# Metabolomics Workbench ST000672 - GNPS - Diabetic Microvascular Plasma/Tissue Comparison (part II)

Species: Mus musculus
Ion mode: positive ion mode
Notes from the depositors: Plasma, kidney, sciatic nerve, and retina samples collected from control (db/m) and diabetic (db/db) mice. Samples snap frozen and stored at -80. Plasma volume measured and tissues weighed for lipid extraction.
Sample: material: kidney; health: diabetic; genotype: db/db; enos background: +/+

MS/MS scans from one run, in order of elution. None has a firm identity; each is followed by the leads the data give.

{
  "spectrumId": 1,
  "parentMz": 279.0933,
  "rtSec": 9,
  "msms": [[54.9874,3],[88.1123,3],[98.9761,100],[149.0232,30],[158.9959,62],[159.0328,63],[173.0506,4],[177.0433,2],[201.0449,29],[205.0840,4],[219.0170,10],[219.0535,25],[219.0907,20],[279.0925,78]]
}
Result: The ion is C18H16OP+. Some main peaks are unassigned, so the spectrum may be mixed.

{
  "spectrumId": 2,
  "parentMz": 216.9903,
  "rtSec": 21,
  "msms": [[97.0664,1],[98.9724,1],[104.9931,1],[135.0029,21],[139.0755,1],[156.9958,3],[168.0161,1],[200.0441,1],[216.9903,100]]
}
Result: Candidate ion formulas, none certain: C6H5N2O5S+ 0.69. The first would be C6H4N2O5S as [M+H]+. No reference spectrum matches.

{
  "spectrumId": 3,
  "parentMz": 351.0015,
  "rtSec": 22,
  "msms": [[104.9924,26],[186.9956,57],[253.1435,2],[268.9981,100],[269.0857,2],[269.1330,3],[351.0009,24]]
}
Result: Reads as salt cluster ion (C8H12O8Na5+).

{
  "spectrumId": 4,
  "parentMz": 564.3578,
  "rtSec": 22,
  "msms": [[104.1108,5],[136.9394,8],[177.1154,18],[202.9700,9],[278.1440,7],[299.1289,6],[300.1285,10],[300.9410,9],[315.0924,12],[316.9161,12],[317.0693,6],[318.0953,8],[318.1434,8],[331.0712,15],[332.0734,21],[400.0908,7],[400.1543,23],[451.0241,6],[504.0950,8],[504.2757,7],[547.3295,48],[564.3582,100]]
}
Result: The ion is C24H54NO13+. A better scan would help confirm this.

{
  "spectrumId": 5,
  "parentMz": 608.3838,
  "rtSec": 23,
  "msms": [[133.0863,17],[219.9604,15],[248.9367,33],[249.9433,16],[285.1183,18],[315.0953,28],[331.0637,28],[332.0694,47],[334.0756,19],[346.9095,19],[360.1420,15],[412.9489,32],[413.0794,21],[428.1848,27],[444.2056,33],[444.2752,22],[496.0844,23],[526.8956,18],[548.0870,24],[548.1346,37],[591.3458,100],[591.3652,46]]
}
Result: The ion is C26H58NO14+. A better scan would help confirm this.

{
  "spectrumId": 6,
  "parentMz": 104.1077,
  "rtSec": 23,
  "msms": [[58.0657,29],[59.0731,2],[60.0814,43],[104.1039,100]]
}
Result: Mass differences fit C2H6O to 58.0657. Fragments with one fitting formula: 60.0814 C3H10N+, 58.0657 C3H8N+. Formula: undetermined. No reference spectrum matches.

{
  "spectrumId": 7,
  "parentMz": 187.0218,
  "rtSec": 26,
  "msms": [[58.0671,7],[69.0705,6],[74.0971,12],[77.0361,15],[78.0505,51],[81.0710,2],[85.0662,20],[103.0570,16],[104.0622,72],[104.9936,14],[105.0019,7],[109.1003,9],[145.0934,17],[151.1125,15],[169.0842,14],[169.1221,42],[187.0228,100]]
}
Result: Formula: undetermined. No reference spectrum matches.

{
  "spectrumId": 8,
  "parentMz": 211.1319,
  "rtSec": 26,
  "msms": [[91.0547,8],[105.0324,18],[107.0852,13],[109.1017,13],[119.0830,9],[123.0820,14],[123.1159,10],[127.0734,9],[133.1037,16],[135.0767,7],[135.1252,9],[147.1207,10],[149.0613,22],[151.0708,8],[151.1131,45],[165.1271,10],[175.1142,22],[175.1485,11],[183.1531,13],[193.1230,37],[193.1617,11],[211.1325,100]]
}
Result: The ion is C12H19O3+. A better scan would help confirm this.

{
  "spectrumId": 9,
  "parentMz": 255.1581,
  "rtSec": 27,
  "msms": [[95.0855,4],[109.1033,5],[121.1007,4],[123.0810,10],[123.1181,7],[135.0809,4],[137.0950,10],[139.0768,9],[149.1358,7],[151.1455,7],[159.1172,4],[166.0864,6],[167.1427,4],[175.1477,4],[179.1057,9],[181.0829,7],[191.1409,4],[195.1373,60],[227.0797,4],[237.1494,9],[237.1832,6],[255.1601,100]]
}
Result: Likely formula C14H22O4 ([M+H]+, ion C14H23O4+).
Fragment ions: m/z 95.0855 C7H11+; m/z 121.1007 C9H13+; m/z 123.0810 C8H11O+; m/z 135.0809 C9H11O+; m/z 137.0950 C9H13O+; m/z 159.1172 C12H15+; m/z 167.1427 C11H19O+; m/z 175.1477 C13H19+; m/z 179.1057 C11H15O2+; m/z 195.1373 C12H19O2+; m/z 237.1494 C14H21O3+; m/z 255.1601 C14H23O4+ precursor

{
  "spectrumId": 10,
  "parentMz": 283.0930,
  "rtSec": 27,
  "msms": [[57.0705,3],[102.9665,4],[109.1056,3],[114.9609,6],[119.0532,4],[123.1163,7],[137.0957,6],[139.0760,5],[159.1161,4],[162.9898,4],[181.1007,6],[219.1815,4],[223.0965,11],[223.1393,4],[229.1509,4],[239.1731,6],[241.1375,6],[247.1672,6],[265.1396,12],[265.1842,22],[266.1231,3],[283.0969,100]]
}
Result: Fragments with one fitting formula: 159.1161 C12H15+, 123.1163 C9H15+, 57.0705 C4H9+. Formula: undetermined. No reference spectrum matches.

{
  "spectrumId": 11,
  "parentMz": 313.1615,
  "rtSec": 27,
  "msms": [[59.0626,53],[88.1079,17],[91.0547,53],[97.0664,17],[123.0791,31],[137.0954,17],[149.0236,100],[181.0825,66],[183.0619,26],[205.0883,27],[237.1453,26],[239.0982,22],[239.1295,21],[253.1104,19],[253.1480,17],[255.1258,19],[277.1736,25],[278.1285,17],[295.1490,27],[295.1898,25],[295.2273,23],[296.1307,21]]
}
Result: Tentative composition C14H26NaO6+.

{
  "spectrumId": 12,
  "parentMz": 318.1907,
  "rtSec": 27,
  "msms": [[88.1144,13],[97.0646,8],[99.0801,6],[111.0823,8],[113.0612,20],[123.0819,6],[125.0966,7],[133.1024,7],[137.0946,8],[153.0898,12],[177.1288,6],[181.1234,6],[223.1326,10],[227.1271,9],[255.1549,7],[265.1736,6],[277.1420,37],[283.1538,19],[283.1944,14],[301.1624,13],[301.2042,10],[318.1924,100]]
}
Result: Tentative composition C15H28NO6+. The call may need more than this one scan.

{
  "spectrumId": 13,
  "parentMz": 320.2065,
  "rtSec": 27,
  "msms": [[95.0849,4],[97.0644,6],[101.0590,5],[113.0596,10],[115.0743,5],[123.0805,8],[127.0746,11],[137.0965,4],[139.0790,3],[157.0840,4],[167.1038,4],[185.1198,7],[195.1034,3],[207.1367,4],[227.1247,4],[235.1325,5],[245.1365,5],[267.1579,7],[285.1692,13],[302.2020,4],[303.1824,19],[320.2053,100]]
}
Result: Tentative composition C15H30NO6+. Another ion of the same compound would help confirm this.
Fragment ions: m/z 95.0849 C7H11+; m/z 97.0644 C6H9O+; m/z 101.0590 C5H9O2+; m/z 113.0596 C6H9O2+; m/z 123.0805 C8H11O+; m/z 127.0746 C7H11O2+; m/z 137.0965 C9H13O+; m/z 185.1198 C13H15N+•; m/z 207.1367 C13H19O2+; m/z 235.1325 C14H19O3+; m/z 267.1579 C15H23O4+; m/z 285.1692 C15H25O5+; m/z 320.2053 C15H30NO6+ precursor

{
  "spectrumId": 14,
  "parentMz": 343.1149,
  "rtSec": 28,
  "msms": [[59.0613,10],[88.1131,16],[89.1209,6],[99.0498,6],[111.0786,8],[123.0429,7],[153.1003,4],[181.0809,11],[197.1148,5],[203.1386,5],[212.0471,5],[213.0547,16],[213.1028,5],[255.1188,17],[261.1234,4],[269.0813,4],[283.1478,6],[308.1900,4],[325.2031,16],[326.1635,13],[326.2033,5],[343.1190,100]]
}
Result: Tentative composition C17H20NaO6+. A better scan would help confirm this.

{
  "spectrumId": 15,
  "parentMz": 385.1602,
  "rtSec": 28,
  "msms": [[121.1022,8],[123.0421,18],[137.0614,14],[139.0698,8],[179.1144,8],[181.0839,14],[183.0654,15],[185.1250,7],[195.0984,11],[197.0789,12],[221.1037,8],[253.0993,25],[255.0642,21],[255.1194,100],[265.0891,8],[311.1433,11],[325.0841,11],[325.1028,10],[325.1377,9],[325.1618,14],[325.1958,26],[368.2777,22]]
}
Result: Tentative composition C20H26NaO6+.
Fragment ions: m/z 121.1022 C9H13+; m/z 123.0421 C5H8NaO2+; m/z 181.0839 C8H14NaO3+; m/z 183.0654 C9H11O4+; m/z 195.0984 C9H16NaO3+; m/z 197.0789 C8H14NaO4+; m/z 255.0642 C13H12NaO4+; m/z 255.1194 C11H20NaO5+; m/z 325.1028 C17H18NaO5+
